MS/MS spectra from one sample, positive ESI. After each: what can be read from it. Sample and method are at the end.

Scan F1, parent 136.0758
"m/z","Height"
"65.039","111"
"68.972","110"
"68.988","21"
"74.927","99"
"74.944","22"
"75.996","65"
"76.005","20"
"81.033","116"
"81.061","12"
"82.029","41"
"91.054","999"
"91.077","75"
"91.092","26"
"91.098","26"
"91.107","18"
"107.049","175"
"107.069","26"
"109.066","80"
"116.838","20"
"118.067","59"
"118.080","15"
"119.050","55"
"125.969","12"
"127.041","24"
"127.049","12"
Composition C8H10NO+; not identified further. A better scan would help confirm this. (p = 0.98). tR 3.3 min.
Peak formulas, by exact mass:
- 65.039 C5H5+ (C3H5NO lost)
- 81.033 C5H5O+ (C3H5N lost)
- 82.029 C4H4NO+ (C4H6 lost)
- 91.054 C7H7+ (CH3NO lost)
- 107.049 C7H7O+ (CH3N lost)
- 119.050 C8H7O+ (NH3 lost)

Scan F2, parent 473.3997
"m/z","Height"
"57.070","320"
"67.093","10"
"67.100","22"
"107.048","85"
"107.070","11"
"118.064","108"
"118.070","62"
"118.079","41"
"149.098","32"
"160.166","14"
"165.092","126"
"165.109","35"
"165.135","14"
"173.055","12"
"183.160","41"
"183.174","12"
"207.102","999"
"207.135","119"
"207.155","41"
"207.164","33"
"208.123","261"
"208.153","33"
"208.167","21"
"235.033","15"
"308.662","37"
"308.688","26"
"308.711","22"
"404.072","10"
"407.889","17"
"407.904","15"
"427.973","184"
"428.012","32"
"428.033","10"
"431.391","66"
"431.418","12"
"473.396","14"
Tentatively alpha-TOCHOPHERYL ACETATE, CC(=O)Oc1c(C)c(C)c2c(c1C)CCC(C)(CCCC(C)CCCC(C)CCCC(C)C)O2 or a related isomer (C31H52O3, [M+H]+). Class: Prenol lipids. (p = 0.62). tR 3.3 min.
Peak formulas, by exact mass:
- 57.070 C4H9+
- 107.048 C7H7O+
- 165.092 C10H13O2+
- 207.102 C12H15O3+
- 208.123 C16H16+•
- 473.396 C31H53O3+ (precursor)
Chance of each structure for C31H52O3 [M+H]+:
- alpha-TOCHOPHERYL ACETATE, CC(=O)Oc1c(C)c(C)c2c(c1C)CCC(C)(CCCC(C)CCCC(C)CCCC(C)C)O2, p=0.62
- CC(=O)Oc1c(C)c(C)c2c(c1C)CCC(C)(CCCCC(C)CCCC(C)CCC(C)C)O2, p=0.06
- Cc1c(C)c2c(c(C)c1CC(=O)O)CCC(C)(CCCC(C)CCCC(C)CCCC(C)C)O2, p=0.03
- COC(=O)c1c(C)c(C)c2c(c1C)CCC(C)(CCCC(C)CCCC(C)CCCC(C)C)O2, p=0.03
- something else, p=0.26

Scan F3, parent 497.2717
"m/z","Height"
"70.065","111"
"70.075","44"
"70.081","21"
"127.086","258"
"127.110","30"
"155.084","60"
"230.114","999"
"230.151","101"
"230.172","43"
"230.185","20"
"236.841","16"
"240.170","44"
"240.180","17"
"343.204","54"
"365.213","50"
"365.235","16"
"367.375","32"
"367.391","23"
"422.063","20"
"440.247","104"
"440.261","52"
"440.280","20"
Tentatively CCC(C)C(NC(=O)C1CCCN1C(=O)CN)C(=O)N1CCCC1C(=O)NC(CC(N)=O)C(=O)O or a related isomer (C22H36N6O7, [M+H]+). Class: Polypeptides. (p = 0.52). tR 3.5 min.
Peak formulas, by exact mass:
- 70.065 C4H8N+
- 127.086 C6H11N2O+
- 240.170 C12H22N3O2+
- 365.213 C13H29N6O6+
Chance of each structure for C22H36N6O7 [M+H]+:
- CCC(C)C(NC(=O)C1CCCN1C(=O)CN)C(=O)N1CCCC1C(=O)NC(CC(N)=O)C(=O)O, p=0.30
- CC(C)CC(NC(=O)C1CCCN1C(=O)CN)C(=O)N1CCCC1C(=O)NC(CC(N)=O)C(=O)O (in silico), p=0.10
- something else, p=0.60

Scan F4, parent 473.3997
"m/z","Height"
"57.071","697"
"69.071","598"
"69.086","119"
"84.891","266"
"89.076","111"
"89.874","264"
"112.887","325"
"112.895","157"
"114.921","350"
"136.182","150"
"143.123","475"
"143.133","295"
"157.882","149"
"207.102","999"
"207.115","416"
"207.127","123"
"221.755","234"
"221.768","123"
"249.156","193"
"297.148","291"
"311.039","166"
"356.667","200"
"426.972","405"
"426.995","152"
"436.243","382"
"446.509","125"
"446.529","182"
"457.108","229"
Tentatively alpha-TOCHOPHERYL ACETATE, CC(=O)Oc1c(C)c(C)c2c(c1C)CCC(C)(CCCC(C)CCCC(C)CCCC(C)C)O2 or a related isomer (C31H52O3, [M+H]+). Some main peaks are unassigned, so the spectrum may be mixed. tR 3.7 min.

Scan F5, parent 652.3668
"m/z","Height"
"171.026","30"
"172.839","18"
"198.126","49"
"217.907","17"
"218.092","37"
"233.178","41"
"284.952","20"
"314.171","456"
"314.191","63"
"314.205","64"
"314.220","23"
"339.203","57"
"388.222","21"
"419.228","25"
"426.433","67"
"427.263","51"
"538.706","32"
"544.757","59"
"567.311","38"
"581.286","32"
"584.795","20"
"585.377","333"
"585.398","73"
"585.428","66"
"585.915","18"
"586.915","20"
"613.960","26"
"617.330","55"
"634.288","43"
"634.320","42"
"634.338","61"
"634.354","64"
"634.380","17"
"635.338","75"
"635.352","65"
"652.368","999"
Precursor loses NH3 to 635.338, H2O to 634.354, H2O + NH3 to 617.330. tR 3.8 min.

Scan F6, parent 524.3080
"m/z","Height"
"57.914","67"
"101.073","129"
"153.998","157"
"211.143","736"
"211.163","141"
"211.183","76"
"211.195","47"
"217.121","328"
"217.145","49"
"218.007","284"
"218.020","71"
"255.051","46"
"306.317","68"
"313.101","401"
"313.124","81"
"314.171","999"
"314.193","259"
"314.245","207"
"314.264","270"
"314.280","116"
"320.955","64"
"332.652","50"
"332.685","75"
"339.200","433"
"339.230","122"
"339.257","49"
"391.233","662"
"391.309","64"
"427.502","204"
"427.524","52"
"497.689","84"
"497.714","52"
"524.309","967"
Ion formula probably C25H42N5O7+. The call may need more than this one scan. (p = 0.59). tR 3.8 min.
Peak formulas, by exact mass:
- 153.998 C2H4NO7+
- 211.143 C11H19N2O2+
- 217.145 C12H17N4+
- 306.317 C21H40N+
- 314.171 C14H24N3O5+
- 314.193 C11H28N3O7+
- 314.280 C17H36N3O2+
- 391.233 C20H31N4O4+
- 524.309 C25H42N5O7+ (precursor)

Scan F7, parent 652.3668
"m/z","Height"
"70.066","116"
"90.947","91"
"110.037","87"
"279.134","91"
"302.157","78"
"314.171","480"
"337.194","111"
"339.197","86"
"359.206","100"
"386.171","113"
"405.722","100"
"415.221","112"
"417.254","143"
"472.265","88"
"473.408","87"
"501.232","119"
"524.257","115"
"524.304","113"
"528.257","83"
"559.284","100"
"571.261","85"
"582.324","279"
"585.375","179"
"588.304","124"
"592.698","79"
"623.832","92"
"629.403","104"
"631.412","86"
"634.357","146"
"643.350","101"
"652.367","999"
Precursor loses H2O to 634.357. tR 3.9 min.

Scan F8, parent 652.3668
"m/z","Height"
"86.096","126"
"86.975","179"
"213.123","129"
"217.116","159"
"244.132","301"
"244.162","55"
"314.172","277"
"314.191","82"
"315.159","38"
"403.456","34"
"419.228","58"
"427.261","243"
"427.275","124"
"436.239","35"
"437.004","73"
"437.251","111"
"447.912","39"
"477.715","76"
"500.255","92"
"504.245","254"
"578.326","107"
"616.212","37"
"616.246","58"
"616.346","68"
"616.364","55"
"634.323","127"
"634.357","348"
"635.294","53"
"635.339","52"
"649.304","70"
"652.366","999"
Precursor loses NH3 to 635.339, H2O to 634.357, 2 H2O to 616.346. tR 3.9 min.

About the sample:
Organism or sample type: Bacillus subtilis
Instrument: 6545 Q-TOF LC/MS
Preparation in this study: Culture extracts analysed by LC-MS/MS on an Agilent 6545 Q-TOF.
Sample metadata: strain: NCIB 3610
Data set: Bacillus subtilis 3610 TTC induction preliminary results v1
MassIVE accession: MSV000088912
